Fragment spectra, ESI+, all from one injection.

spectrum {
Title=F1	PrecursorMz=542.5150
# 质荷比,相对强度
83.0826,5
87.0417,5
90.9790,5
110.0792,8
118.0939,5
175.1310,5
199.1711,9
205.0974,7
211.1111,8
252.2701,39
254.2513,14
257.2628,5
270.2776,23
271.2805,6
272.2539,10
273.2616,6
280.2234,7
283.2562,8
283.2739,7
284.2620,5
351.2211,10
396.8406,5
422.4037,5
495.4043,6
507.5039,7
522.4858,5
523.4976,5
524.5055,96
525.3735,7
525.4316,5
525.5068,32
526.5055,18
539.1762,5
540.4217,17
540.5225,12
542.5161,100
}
Likely formula C33H67NO4 ([M+H]+, ion C33H68NO4+). Eluted at 570 s.

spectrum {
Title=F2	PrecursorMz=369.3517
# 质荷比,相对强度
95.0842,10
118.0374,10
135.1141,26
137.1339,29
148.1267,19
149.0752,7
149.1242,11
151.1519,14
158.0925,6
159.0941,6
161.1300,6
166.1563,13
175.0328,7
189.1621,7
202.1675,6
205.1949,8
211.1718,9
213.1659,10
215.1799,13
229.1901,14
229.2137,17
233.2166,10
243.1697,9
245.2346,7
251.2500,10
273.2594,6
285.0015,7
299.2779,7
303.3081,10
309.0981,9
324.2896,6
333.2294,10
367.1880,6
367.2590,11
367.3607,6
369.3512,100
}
Best ion formula, uncertain: C27H45+. Eluted at 580 s.

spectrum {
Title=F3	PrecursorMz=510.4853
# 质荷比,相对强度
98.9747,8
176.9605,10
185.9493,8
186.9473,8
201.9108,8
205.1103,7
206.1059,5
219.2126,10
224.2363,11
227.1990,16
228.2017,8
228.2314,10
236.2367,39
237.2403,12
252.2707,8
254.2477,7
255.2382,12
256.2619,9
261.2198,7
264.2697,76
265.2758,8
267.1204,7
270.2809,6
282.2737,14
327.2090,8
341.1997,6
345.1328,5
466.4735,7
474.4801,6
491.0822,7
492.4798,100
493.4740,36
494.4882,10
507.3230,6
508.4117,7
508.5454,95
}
The ion is C32H64NO3+. This scan alone may not settle the call. Eluted at 564 s.

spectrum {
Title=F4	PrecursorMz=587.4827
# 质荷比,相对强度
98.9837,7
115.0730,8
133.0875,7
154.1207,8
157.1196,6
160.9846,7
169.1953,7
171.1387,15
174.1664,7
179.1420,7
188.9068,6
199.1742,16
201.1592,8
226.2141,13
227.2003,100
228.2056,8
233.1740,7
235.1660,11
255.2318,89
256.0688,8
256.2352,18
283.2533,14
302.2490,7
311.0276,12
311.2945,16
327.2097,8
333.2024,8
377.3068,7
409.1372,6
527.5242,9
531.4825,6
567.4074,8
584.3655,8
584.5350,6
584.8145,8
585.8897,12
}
Fragments with one fitting formula: 171.1387 C10H19O2+, 169.1953 C12H25+. No formula scored well. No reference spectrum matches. Eluted at 587 s.

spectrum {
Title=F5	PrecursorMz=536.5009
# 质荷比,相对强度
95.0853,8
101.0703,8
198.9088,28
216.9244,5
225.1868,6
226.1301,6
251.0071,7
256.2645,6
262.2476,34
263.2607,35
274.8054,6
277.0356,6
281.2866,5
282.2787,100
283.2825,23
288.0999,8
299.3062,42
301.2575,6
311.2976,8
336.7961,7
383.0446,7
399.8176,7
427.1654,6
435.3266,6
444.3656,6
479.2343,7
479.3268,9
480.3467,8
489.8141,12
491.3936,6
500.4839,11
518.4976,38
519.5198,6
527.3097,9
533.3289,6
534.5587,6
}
The ion is C34H66NO3+. This scan alone may not settle the call. Eluted at 569 s.

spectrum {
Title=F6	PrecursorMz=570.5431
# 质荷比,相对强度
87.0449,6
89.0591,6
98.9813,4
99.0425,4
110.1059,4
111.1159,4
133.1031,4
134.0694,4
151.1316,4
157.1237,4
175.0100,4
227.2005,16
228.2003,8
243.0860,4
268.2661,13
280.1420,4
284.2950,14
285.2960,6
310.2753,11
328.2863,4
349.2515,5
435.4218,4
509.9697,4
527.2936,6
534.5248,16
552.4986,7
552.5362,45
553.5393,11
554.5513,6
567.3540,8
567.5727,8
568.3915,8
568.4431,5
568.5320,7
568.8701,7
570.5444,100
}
Best ion formula, uncertain: C35H72NO4+. (p = 0.81). Eluted at 583 s.
Assigned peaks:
- 87.0449 C4H7O2+
- 111.1159 C8H15+
- 227.2005 C14H27O2+
- 284.2950 C18H38NO+
- 310.2753 C19H36NO2+
- 534.5248 C35H68NO2+ (2 H2O lost)
- 552.5362 C35H70NO3+ (H2O lost)
- 570.5444 precursor

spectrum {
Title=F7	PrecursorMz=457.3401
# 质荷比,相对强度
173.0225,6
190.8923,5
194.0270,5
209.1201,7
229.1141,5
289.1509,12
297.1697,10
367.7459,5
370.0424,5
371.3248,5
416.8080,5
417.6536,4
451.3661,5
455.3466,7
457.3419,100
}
Best ion formula, uncertain: C28H45N2O3+. This scan alone may not settle the call. Eluted at 580 s.

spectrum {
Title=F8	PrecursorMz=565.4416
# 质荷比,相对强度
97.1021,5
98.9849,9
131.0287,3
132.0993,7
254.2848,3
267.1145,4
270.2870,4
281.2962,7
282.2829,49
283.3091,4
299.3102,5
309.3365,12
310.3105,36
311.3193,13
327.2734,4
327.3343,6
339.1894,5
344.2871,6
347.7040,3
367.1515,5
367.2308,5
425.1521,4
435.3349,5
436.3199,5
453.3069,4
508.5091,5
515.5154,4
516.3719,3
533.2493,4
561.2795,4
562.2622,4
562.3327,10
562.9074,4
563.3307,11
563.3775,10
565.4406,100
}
Best ion formula, uncertain: C32H62NaO6+. This ion alone may not settle the call. Eluted at 588 s.

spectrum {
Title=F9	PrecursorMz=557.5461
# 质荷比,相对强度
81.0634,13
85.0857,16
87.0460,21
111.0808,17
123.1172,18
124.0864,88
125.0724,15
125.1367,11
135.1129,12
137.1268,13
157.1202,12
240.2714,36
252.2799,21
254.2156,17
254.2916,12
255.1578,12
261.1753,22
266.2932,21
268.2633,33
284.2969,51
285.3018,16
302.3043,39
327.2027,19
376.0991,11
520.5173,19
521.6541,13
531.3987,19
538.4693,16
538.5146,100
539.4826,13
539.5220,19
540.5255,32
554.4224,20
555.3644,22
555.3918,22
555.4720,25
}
Fragments with one fitting formula: 123.1172 C9H15+, 111.0808 C7H11O+. No formula scored well. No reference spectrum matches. Eluted at 572 s.

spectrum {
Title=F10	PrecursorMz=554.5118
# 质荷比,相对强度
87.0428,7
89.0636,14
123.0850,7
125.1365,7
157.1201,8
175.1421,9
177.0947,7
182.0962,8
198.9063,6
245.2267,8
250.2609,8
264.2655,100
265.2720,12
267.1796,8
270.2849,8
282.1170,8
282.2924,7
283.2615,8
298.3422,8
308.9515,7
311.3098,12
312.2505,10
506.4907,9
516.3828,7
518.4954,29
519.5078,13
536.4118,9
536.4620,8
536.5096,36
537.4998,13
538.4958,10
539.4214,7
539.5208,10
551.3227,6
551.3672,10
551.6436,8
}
Best ion formula, uncertain: C34H68NO4+. Some main peaks are unassigned, so the spectrum may be mixed. Eluted at 575 s.

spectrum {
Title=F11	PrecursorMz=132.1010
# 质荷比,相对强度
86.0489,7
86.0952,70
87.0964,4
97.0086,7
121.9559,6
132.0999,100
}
Precursor loses CH2O2 to 86.0952. Fragments with one fitting formula: 86.0952 C5H12N+. Candidate ion formulas, none certain: C6H14NO2+ (46% of fragment height). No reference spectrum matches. Eluted at 578 s.

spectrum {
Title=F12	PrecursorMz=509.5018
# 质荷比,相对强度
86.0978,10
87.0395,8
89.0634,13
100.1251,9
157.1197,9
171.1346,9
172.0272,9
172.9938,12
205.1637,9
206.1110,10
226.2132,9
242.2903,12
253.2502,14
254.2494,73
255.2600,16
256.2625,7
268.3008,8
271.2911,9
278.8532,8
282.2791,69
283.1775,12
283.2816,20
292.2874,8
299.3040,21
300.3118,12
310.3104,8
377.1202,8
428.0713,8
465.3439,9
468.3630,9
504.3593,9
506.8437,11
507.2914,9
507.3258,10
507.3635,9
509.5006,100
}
Best ion formula, uncertain: C32H65N2O2+. This scan alone may not settle the call. Eluted at 587 s.

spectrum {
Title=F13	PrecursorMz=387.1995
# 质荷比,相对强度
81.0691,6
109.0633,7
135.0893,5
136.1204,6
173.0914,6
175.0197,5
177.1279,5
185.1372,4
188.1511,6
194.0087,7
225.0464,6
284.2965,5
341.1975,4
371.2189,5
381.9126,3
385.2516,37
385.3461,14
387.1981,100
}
Fragments with one fitting formula: 173.0914 C7H13N2O3+, 81.0691 C6H9+. No formula scored well. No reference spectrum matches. Eluted at 575 s.

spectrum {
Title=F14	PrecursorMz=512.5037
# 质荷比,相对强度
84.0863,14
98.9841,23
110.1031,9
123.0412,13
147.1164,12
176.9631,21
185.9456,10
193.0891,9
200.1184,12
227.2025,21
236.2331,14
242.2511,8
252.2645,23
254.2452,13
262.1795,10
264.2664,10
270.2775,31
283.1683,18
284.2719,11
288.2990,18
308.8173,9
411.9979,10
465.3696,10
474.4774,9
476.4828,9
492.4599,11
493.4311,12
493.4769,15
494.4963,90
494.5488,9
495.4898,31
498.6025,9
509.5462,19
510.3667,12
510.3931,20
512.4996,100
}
The ion is C32H66NO3+. Eluted at 567 s.

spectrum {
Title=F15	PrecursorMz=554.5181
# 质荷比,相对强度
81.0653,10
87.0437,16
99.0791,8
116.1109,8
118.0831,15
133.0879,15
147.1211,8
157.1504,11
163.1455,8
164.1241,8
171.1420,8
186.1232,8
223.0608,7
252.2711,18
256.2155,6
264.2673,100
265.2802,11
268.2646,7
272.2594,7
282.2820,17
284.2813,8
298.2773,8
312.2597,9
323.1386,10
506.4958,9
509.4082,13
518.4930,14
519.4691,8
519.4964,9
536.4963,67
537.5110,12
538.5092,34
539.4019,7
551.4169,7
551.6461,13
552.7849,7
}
The ion is C34H68NO4+. This scan alone may not settle the call. Eluted at 576 s.

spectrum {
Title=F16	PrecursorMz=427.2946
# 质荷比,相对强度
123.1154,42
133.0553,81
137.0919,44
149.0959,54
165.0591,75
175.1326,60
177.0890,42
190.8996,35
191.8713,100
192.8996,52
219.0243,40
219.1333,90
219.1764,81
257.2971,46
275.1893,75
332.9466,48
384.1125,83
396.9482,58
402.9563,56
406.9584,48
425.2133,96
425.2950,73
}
Best ion formula, uncertain: C26H39N2O3+. This scan alone may not settle the call. Eluted at 589 s.

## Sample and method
Sample origin: Homo sapiens
MS platform: maXis
Study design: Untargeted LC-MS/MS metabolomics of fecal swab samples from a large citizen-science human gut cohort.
Material: feces
Extract: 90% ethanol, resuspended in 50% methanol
Data set: AmericanGut3K dataset
